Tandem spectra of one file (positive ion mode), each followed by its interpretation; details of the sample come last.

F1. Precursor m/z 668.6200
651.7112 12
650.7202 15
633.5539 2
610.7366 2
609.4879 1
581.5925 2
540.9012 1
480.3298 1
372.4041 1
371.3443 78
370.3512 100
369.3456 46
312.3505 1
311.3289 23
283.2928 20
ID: Ion formula probably C41H82NO5+. This scan alone may not settle the call. Observed at 1713 s.

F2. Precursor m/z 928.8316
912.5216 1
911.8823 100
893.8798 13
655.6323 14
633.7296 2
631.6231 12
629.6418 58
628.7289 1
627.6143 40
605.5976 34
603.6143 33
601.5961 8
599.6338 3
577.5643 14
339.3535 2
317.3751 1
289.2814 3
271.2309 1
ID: Ion formula probably C59H110NO6+. Observed at 1706 s.

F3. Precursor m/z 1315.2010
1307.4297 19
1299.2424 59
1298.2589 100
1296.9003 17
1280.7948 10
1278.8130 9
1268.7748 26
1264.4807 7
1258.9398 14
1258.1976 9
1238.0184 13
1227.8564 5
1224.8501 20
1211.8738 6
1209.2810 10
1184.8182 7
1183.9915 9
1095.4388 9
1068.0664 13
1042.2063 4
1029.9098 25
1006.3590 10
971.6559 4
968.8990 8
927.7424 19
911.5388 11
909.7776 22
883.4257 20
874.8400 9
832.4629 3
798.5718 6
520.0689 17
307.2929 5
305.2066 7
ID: The ion is C90H156NO4+. Another ion of the same compound would help confirm this. Some main peaks are unassigned, so the spectrum may be mixed. Observed at 1722 s.

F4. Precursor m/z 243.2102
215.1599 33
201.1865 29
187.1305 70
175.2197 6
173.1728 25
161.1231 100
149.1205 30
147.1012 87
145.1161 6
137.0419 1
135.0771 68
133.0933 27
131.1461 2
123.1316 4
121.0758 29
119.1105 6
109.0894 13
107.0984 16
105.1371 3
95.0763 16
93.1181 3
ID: The ion is C18H27+. This scan alone may not settle the call. Some main peaks are unassigned, so the spectrum may be mixed. Observed at 1715 s.

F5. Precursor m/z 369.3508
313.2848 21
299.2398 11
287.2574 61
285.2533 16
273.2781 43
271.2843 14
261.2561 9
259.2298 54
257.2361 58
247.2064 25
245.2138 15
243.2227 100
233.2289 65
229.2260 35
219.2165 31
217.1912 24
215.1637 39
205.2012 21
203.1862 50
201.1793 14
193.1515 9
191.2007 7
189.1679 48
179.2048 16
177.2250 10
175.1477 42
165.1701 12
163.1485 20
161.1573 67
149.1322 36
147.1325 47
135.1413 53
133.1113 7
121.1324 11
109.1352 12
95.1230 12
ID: Ion formula probably C27H45+. This scan alone may not settle the call. Some main peaks are unassigned, so the spectrum may be mixed. Observed at 1711 s.

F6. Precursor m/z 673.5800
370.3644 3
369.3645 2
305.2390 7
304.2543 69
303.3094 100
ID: Ion formula probably C45H76NaO2+. What was isolated is the M+2 isotope of that ion. Observed at 1725 s.

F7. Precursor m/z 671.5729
671.5747 80 C45H76NaO2+ precursor
370.3550 4
369.3518 15 C27H45+
304.2330 16
303.2297 100 C18H32NaO2+
287.2736 1
259.2422 1
257.2264 1
243.2109 2
229.1952 1
215.1799 2
203.1798 1
189.1640 1
175.1482 3
161.1327 5 C12H17+
149.1326 3
147.1170 5 C11H15+
135.1170 3
133.1013 1
123.1168 1
121.1012 2
109.1012 2
95.0854 2
ID: A weak lead: CE 18:2, C45H76O2, [M+Na]+. Observed at 1711 s.

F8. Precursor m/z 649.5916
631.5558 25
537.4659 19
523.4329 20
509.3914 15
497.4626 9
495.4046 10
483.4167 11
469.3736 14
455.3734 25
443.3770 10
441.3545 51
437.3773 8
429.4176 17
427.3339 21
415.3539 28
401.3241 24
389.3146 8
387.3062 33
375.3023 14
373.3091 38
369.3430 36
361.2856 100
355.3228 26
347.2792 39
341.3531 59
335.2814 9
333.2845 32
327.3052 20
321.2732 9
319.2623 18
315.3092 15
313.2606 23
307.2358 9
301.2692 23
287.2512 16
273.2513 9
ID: Ion formula probably C45H77O2+. This scan alone may not settle the call. Some main peaks are unassigned, so the spectrum may be mixed. Observed at 1719 s.

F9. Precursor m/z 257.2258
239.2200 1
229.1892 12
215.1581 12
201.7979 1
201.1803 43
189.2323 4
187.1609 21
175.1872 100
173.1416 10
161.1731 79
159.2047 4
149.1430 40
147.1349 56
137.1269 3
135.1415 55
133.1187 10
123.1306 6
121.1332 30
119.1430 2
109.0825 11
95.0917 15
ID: The ion is C19H29+. This scan alone may not settle the call. Some main peaks are unassigned, so the spectrum may be mixed. Observed at 1716 s.

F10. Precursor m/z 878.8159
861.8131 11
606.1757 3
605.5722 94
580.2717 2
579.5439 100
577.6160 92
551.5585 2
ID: Ion formula probably C55H108NO6+. Observed at 1735 s.

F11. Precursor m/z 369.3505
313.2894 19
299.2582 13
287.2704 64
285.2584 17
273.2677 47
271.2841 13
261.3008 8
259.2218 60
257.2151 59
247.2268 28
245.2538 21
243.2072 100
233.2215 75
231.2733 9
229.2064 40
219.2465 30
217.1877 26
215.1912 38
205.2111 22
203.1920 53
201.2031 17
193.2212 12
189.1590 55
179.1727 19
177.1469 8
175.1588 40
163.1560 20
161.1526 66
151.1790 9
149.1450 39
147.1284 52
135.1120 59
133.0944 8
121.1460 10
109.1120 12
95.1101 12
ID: The ion is C27H45+. This scan alone may not settle the call. Some main peaks are unassigned, so the spectrum may be mixed. Observed at 1720 s.

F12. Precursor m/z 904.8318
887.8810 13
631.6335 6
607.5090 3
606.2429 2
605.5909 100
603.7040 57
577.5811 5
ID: Ion formula probably C57H110NO6+. Observed at 1733 s.

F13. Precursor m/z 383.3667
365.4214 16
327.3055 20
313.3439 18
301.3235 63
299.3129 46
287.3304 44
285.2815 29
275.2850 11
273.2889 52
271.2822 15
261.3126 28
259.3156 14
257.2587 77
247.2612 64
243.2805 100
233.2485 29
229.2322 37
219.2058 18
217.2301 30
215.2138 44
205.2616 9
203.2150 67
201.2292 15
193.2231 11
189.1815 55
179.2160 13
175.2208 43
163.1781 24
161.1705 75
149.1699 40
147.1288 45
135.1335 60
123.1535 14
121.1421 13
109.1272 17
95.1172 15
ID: The ion is C28H47+. This scan alone may not settle the call. Some main peaks are unassigned, so the spectrum may be mixed. Observed at 1734 s.

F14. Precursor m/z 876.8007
859.8463 14
841.9291 1
605.6858 4
603.6127 68
579.5699 29 C38H75O3+
578.5009 1
577.5934 100 C39H77O2+
575.6152 20
551.5472 3
ID: Ion formula probably C55H106NO6+. Observed at 1706 s.

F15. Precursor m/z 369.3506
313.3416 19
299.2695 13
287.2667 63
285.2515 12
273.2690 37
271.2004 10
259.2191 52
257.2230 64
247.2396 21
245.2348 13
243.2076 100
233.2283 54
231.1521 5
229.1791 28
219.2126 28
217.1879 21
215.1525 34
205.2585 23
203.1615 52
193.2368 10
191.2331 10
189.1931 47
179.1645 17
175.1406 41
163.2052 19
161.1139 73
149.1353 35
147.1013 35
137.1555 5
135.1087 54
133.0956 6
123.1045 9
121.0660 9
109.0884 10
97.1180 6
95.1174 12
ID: Ion formula probably C27H45+. This scan alone may not settle the call. Some main peaks are unassigned, so the spectrum may be mixed. Observed at 1728 s.

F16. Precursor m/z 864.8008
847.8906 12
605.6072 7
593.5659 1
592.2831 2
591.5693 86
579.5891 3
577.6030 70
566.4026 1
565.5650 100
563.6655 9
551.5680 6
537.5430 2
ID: Ion formula probably C54H106NO6+. Observed at 1708 s.

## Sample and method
Organism: Homo sapiens
Instrument: LTQ Velos ETD
Study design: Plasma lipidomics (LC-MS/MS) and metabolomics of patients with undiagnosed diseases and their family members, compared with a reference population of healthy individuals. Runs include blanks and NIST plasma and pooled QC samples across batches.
Material: blood plasma
Method: LC-MS/MS lipidomics, positive mode
Dataset: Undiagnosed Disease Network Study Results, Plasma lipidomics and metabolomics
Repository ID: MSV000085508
